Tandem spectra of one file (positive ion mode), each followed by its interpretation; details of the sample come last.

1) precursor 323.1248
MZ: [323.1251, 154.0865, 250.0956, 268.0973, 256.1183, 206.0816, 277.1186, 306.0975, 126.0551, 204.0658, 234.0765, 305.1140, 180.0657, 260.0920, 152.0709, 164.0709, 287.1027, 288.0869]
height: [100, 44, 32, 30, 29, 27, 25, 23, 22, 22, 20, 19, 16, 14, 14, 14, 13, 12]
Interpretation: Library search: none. Formula: undetermined. Mass differences fit NH3 to 306.0975, H2O to 305.1140, 2 H2O to 287.1027, CH2O2 to 277.1186. Low-mass fragments fit 154.0865 C8H12NO2+, 152.0709 C8H10NO2+. Retention 102 s.

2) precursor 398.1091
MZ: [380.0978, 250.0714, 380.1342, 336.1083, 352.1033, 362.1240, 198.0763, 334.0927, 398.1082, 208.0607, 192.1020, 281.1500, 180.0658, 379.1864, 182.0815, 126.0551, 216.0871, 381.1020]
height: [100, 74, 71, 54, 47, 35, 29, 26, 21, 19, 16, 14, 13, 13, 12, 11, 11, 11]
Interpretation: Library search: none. Formula: undetermined. Mass differences fit H2O to 380.0978, CH2O2 to 352.1033, CH2O2 + H2O to 334.0927. Retention 103 s.

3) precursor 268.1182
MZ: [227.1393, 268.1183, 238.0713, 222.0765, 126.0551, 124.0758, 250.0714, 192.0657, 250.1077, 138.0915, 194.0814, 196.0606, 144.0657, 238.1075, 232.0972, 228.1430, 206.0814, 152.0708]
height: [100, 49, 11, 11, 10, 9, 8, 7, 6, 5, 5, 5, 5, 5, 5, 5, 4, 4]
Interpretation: Tentative composition C13H18NO5+. Retention 107 s.

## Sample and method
Species: Herbiconiux sp. YR403
Instrument: Q Exactive
This injection: strain: Herbiconiux sp. YR403; method: C18 reverse phase, positive mode, Q Exactive; medium: R2A; extract: methanol-water (1:1); material: culture supernatant
Dataset: Populus trees 153 microbial isolates
